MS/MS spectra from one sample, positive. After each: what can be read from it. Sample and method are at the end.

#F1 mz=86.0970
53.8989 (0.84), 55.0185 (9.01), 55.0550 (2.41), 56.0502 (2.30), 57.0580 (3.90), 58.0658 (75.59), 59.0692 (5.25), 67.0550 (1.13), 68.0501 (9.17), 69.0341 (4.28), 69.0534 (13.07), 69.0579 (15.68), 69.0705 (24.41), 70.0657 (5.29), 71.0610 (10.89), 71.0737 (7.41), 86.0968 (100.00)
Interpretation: Ion C5H12N+, likely [M+H]+ of C5H11N; structure open. Estimated probability 0.78. RT 616 s.
Assigned peaks: 58.0658 C3H8N+ | 69.0705 C5H9+ | 70.0657 C4H8N+ | 86.0968 C5H12N+ precursor
Ranked candidates for C5H11N [M+H]+: 0.06 pentan-3-imine, CCC(=N)CC | 0.04 pentan-2-imine, CCCC(C)=N | 0.90 none of these

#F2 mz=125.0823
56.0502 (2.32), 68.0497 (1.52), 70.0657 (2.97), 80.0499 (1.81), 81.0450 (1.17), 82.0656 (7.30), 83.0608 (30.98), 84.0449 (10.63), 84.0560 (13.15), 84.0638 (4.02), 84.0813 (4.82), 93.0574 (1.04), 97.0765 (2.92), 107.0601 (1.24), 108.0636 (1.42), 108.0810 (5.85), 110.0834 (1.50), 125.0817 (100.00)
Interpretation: Small ions: 108.0810 C7H10N+, 97.0765 C5H9N2+, 84.0813 C5H10N+, 84.0449 C4H6NO+, 83.0608 C4H7N2+, 82.0656 C5H8N+, 80.0499 C5H6N+, 70.0657 C4H8N+, 56.0502 C3H6N+. Possible markers: 84.0813 (lysine or pipecolate immonium), 84.0449 (glutamate or glutamine fragment). RT 624 s.

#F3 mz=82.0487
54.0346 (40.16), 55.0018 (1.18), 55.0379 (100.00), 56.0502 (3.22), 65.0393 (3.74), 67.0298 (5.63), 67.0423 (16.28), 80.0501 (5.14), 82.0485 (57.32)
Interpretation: Mass differences fit HCN to 55.0379. RT 625 s.

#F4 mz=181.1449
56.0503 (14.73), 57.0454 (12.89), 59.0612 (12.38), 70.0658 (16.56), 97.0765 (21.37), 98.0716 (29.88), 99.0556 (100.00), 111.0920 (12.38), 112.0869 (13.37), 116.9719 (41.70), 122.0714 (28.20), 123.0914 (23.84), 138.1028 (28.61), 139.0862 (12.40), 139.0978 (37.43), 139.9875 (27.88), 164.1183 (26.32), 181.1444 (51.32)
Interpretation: Best ion formula, uncertain: C9H17N4+. Estimated probability 0.68. RT 625 s.
Assigned peaks: 56.0503 C3H6N+ | 57.0454 C2H5N2+ | 59.0612 C2H7N2+ | 70.0658 C4H8N+ | 97.0765 C5H9N2+ | 98.0716 C4H8N3+ | 111.0920 C6H11N2+ | 112.0869 C5H10N3+ | 122.0714 C6H8N3+ | 123.0914 C7H11N2+ | 138.1028 C7H12N3+ | 139.0978 C6H11N4+ | 164.1183 C9H14N3+ | 181.1444 C9H17N4+ precursor

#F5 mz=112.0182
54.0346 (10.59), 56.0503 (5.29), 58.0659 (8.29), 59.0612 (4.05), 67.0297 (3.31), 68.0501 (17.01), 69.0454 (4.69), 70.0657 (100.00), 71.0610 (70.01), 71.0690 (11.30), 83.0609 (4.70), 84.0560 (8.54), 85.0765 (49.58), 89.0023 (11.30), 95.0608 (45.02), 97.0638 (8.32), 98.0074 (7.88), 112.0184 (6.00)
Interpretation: Not annotated. RT 626 s.

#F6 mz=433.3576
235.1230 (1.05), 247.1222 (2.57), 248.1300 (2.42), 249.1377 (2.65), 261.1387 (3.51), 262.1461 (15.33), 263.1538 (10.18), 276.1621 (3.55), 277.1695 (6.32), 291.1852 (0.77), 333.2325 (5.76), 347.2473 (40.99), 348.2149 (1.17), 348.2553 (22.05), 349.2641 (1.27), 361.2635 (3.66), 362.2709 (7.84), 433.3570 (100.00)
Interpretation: Ion C30H45N2+, likely [M+H]+ of C30H44N2; structure open. Estimated probability 0.70. RT 626 s.
Assigned peaks: 263.1538 C18H19N2+ | 277.1695 C19H21N2+ | 333.2325 C23H29N2+ | 347.2473 C24H31N2+ | 348.2553 C24H32N2+• | 361.2635 C25H33N2+ | 362.2709 C25H34N2+• | 433.3570 C30H45N2+ precursor

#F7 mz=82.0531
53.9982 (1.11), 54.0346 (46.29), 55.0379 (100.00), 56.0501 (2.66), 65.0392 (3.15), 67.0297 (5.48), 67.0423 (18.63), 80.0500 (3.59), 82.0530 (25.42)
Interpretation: Small ions: 67.0297 C3H3N2+, 54.0346 C3H4N+. RT 626 s.

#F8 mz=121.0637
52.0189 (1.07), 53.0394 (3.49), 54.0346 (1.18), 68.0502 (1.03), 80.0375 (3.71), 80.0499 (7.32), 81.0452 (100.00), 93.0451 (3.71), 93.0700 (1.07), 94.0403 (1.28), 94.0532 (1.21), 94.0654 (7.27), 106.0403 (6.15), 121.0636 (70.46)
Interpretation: Small ions: 81.0452 C4H5N2+, 80.0499 C5H6N+. RT 628 s.

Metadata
Mass spectrometer: Q Exactive Plus
Setting: city: Oklahoma City
Method: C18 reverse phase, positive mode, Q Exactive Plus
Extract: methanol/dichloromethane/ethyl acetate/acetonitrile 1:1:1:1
State: OK
Material: backyard soil
Study: Universtiy of Oklahoma USA soils 2019
